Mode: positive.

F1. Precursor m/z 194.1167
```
194.1165 999 C11H16NO2+ precursor
135.0434 91 C8H7O2+
91.0537 63 C7H7+
162.0540 62
176.1058 45 C11H14NO+
177.1021 34
176.0693 33
58.0651 26 C3H8N+
170.9720 23
166.0851 18 C9H12NO2+
89.0593 18
121.0880 17 C8H11N+•
141.9696 15
148.1110 14 C10H14N+
```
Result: Ion C11H16NO2+, likely [M+H]+ of C11H15NO2; structure open. Estimated probability 0.82. Retention 2.0 min.

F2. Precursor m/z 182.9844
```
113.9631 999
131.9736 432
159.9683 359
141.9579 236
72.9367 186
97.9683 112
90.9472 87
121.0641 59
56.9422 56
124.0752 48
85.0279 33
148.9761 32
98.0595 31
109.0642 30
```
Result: Likely inorganic or metal-containing ion. Estimated probability 0.80. Retention 2.1 min.

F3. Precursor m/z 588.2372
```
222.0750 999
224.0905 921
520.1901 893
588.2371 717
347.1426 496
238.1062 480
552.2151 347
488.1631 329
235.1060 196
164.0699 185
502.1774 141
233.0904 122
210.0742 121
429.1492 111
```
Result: Ranked ion formulas (unconfirmed): C25H38N3O13+, score 0.37. Precursor loses 2 H2O to 552.2151. Retention 2.1 min.

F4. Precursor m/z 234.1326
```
83.0487 999 C5H7O+
111.0435 851 C6H7O2+
128.0699 474 C6H10NO2+
143.0696 410 C7H11O3+
202.1069 303 C9H16NO4+
142.0491 186
110.0595 185 C6H8NO+
114.0545 162 C5H8NO2+
170.0804 158 C8H12NO3+
210.9491 150
101.0592 140 C5H9O2+
59.0491 127 C3H7O+
125.0591 126 C7H9O2+
113.0591 121 C6H9O2+
```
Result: Tentative composition C10H20NO5+. Estimated probability 0.84. Retention 2.1 min.

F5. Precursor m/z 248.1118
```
216.0855 999 C9H14NO5+
157.0488 474 C7H9O4+
174.0752 437 C7H12NO4+
132.0649 210 C5H10NO3+
189.0749 203 C8H13O5+
100.0388 202 C4H6NO2+
224.9261 191
142.0491 177 C6H8NO3+
129.0540 168 C6H9O3+
156.0648 161 C7H10NO3+
206.1010 155 C8H16NO5+
230.1183 152
175.0593 120 C7H11O5+
114.0544 119 C5H8NO2+
```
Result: Ion C10H18NO6+, likely [M+H]+ of C10H17NO6; structure open. Class: Carboxylic acids and derivatives. Estimated probability 0.83. Retention 2.1 min.

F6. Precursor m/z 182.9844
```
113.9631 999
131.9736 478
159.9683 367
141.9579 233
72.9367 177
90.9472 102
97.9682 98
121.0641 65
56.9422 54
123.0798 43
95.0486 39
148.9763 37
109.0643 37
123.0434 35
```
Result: Likely inorganic or metal-containing ion. Estimated probability 0.80. Retention 2.2 min.

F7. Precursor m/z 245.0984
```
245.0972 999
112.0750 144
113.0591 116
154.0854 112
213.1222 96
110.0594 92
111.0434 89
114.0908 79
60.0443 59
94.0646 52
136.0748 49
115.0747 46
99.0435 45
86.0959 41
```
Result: Fragments with one fitting formula: 154.0854 C8H12NO2+, 136.0748 C8H10NO+, 115.0747 C6H11O2+, 114.0908 C6H12NO+, 112.0750 C6H10NO+, 110.0594 C6H8NO+, 94.0646 C6H8N+, 86.0959 C5H12N+. Retention 2.2 min.

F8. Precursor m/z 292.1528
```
292.1529 999 C16H22NO4+ precursor
274.1061 49
264.1207 42 C14H18NO4+
216.1371 40 C14H18NO+
115.0384 38 C5H7O3+
206.0803 37 C11H12NO3+
260.1304 33
246.1107 33 C14H16NO3+
274.1425 26 C16H20NO3+
115.0747 16 C6H11O2+
159.0645 15 C7H11O4+
239.0538 14
248.1628 13 C15H22NO2+
136.0613 11
```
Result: Composition C16H22NO4+; not identified further. Estimated probability 0.99. Retention 2.3 min.

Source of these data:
Source given for the study: environmental samples
Preparation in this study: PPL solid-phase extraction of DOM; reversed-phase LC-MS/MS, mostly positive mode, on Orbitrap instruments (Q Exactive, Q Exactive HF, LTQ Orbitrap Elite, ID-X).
Method: laboratory 30
Material: algae extract 15% in marine DOM
Extract: PPL solid-phase extraction
Title: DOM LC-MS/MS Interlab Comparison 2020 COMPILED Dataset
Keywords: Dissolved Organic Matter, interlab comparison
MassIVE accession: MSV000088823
